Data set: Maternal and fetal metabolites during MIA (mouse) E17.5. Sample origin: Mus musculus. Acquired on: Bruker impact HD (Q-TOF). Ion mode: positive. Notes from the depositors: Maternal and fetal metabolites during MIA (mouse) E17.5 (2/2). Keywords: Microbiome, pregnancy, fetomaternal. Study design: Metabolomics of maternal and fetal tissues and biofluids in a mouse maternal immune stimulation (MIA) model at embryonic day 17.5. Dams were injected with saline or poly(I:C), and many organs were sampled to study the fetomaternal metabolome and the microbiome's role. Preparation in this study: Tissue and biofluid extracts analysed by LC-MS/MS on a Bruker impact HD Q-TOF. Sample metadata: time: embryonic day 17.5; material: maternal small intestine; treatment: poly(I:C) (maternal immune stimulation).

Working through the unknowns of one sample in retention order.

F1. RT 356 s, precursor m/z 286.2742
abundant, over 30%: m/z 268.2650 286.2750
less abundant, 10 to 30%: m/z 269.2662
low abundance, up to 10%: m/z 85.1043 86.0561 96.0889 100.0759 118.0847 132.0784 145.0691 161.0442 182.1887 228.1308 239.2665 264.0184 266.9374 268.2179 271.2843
The ion is C17H36NO2+. This scan alone may not settle the call.

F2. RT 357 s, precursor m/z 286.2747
abundant, over 30%: m/z 268.2646 [C17H34NO+ loss of H2O] 286.2735 [C17H36NO2+ (precursor)]
less abundant, 10 to 30%: m/z 269.2660
low abundance, up to 10%: m/z 86.0602 [C4H8NO+]
Ion C17H36NO2+, likely [M+H]+ of C17H35NO2; structure open. This scan alone may not settle the call.
Chance of each structure for C17H35NO2 [M+H]+: 3-dehydro-15-methylhexadecasphinganine, CC(C)CCCCCCCCCCCC(=O)C(N)CO: 0.09; 3-hydroxy-N-methylhexadecanamide, CCCCCCCCCCCCCC(O)CC(=O)NC: 0.03; something else: 0.88

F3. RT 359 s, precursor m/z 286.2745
abundant, over 30%: m/z 268.2640 [C17H34NO+ loss of H2O] 286.2751 [C17H36NO2+ (precursor)]
less abundant, 10 to 30%: m/z 269.2650
low abundance, up to 10%: m/z 86.0593 [C4H8NO+] 100.0784 268.2182 270.2723
Ion C17H36NO2+, likely [M+H]+ of C17H35NO2; structure open. This scan alone may not settle the call.
Chance of each structure for C17H35NO2 [M+H]+: 3-dehydro-15-methylhexadecasphinganine, CC(C)CCCCCCCCCCCC(=O)C(N)CO: 0.09; 3-hydroxy-N-methylhexadecanamide, CCCCCCCCCCCCCC(O)CC(=O)NC: 0.03; something else: 0.88

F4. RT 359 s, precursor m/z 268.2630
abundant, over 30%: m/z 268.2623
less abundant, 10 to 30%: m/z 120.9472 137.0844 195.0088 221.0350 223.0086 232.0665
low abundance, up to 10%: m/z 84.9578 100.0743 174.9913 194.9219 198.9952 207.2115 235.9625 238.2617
Ion formula probably C17H34NO+. This scan alone may not settle the call.

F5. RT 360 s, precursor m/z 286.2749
abundant, over 30%: m/z 268.2636 [C17H34NO+ loss of H2O] 286.2744 [C17H36NO2+ (precursor)]
less abundant, 10 to 30%: m/z 269.2670
low abundance, up to 10%: m/z 100.0755 [C5H10NO+ loss of C12H26O] 268.2229 270.2811
Ion C17H36NO2+, likely [M+H]+ of C17H35NO2; structure open. This scan alone may not settle the call.
Chance of each structure for C17H35NO2 [M+H]+: 3-dehydro-15-methylhexadecasphinganine, CC(C)CCCCCCCCCCCC(=O)C(N)CO: 0.09; 3-hydroxy-N-methylhexadecanamide, CCCCCCCCCCCCCC(O)CC(=O)NC: 0.03; something else: 0.88

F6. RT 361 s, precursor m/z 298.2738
abundant, over 30%: m/z 280.2643 [C18H34NO+ loss of H2O]
less abundant, 10 to 30%: m/z 115.1086 186.1435 192.0296 281.2652
low abundance, up to 10%: m/z 83.0878 99.0808 [C6H11O+ loss of C12H25NO] 107.0847 [C8H11+ loss of C10H25NO2] 165.0759 170.0424 217.1288 239.9931 250.2565 251.2563 261.2162 263.2563 278.2225 294.8522
Ion C18H36NO2+, likely [M+H]+ of C18H35NO2; structure open.

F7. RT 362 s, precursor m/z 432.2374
abundant, over 30%: m/z 119.0857 [C9H11+] 135.0806 [C9H11O+] 415.2151
less abundant, 10 to 30%: m/z 107.0856 [C8H11+] 120.0898 133.0688 136.0855 281.1381 [C14H18N4NaO+ loss of C9H13NO]
low abundance, up to 10%: m/z 91.0532 130.0572 150.8994 295.1258 307.0052 313.1918 370.6534 404.0266 412.3315 415.1659
Ion formula probably C23H31N5NaO2+.

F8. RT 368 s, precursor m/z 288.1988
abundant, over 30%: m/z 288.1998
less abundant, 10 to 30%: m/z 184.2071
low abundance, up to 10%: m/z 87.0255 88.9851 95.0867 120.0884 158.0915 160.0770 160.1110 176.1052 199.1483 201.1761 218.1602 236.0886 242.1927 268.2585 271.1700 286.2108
Ion formula probably C15H30NO2S+. This scan alone may not settle the call.

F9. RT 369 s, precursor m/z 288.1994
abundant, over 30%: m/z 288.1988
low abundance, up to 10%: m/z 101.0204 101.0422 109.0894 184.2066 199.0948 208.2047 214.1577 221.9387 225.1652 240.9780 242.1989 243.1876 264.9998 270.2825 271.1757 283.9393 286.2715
Ion C15H30NO2S+, likely [M+H]+ of C15H29NO2S; structure open.

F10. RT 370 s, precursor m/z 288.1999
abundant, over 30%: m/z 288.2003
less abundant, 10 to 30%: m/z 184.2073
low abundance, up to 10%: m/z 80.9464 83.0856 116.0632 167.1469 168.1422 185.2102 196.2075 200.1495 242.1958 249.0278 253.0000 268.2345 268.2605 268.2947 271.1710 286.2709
Ion formula probably C15H30NO2S+. This scan alone may not settle the call.

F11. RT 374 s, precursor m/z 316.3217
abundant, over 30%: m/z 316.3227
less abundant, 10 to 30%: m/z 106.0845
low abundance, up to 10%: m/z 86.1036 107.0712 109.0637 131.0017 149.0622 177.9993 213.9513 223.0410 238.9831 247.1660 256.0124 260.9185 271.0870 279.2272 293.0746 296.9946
Ion formula probably C19H42NO2+. This scan alone may not settle the call.

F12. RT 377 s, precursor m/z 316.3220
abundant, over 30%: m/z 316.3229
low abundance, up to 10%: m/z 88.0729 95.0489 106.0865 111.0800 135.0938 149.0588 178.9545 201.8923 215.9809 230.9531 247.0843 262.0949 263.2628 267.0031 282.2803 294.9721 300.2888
Ion formula probably C19H42NO2+.

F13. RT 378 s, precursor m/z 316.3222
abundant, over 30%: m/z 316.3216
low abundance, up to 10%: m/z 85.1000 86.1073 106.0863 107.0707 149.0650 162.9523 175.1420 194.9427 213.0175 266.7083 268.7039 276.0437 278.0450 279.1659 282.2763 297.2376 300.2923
The ion is C19H42NO2+. This scan alone may not settle the call.

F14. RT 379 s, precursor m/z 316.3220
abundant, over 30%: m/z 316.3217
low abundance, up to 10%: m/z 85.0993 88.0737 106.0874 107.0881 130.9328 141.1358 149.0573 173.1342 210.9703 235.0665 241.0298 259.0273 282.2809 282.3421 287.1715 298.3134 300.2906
The ion is C19H42NO2+. This scan alone may not settle the call.

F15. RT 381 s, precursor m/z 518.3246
abundant, over 30%: m/z 184.0731 [C5H15NO4P+] 518.3246 [C26H49NO7P+ (precursor)]
less abundant, 10 to 30%: m/z 124.9992 [C2H6O4P+]
low abundance, up to 10%: m/z 95.0845 185.0781 244.1354 282.9343 311.2460 385.9799 423.1729 464.8537 498.2886
Tentatively the lipid LPC 18:3 (C26H48NO7P, [M+H]+). This scan alone may not settle the call.

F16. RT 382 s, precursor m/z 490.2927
abundant, over 30%: m/z 431.2184 [C19H37NaO7P+ loss of C3H9N] 490.2917 [C22H46NNaO7P+ (precursor)]
less abundant, 10 to 30%: m/z 86.0959 [C5H12N+] 104.1052 487.2831
low abundance, up to 10%: m/z 124.9963 184.0752 [C12H10NO+] 211.2068 278.0775 [C8H18NNaO6P+] 285.2442 [C20H31N+•] 400.7309 432.2339 433.3203 450.2951 457.7572 476.2364 487.7802 488.2859
Tentatively the lipid LPC 14:0 (C22H46NO7P, [M+Na]+).

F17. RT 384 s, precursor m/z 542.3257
abundant, over 30%: m/z 184.0742 [C5H15NO4P+] 542.3240 [C28H49NO7P+ (precursor)]
low abundance, up to 10%: m/z 86.0951 124.9997 [C2H6O4P+] 185.0766 314.0410 359.2534 378.0993 389.4445 453.9542 498.5144 498.9935 507.5001 507.5439 508.0057 510.0002 524.3072 540.2914
Likely the lipid LPC 20:5 (C28H48NO7P, [M+H]+). This scan alone may not settle the call.

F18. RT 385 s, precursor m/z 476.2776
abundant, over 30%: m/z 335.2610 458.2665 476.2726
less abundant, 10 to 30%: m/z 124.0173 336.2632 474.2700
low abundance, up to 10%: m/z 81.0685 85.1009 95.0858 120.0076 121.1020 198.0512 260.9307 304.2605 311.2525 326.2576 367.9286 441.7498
Losses from the precursor: H2O to 458.2665. Fragments with one fitting formula: 95.0858 C7H11+, 85.1009 C6H13+. Formula: undetermined. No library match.

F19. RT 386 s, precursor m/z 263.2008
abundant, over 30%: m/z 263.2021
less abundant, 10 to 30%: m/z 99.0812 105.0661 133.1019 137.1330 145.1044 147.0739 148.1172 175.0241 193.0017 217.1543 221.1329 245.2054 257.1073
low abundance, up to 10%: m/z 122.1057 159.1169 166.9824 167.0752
Ion formula probably C17H27O2+.

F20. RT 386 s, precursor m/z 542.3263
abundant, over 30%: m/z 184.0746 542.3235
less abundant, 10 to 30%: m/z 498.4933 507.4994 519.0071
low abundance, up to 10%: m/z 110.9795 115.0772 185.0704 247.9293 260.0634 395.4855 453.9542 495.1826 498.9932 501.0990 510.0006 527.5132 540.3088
Ion formula probably C28H49NO7P+. This scan alone may not settle the call.

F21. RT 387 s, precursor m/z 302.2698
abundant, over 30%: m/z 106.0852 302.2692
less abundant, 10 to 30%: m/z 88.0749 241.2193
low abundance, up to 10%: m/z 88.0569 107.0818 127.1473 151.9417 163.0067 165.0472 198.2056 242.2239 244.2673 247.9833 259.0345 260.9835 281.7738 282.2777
Ion C17H36NO3+, likely [M+H]+ of C17H35NO3; structure open.

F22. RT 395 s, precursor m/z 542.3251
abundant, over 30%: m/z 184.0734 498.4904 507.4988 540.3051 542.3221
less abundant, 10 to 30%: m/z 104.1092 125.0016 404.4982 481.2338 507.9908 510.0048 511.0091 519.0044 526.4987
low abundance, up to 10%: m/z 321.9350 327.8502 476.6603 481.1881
Tentatively the lipid LPC 20:5 (C28H48NO7P, [M+H]+).

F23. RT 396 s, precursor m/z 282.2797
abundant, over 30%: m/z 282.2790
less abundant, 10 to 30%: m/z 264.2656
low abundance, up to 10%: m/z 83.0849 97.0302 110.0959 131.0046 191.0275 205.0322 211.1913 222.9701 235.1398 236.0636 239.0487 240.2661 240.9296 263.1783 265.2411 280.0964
Ion formula probably C18H36NO+.

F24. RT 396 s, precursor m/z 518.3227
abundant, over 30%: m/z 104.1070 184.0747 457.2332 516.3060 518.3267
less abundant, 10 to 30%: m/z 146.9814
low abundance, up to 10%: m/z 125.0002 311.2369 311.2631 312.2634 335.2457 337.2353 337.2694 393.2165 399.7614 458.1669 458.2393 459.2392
Ion formula probably C26H49NO7P+. This scan alone may not settle the call.

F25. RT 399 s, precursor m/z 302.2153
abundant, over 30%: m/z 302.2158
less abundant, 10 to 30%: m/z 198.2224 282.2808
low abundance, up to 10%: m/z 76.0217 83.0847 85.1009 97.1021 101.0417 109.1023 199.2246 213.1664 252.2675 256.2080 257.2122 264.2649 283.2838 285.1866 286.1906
Ion formula probably C16H32NO2S+. This scan alone may not settle the call.
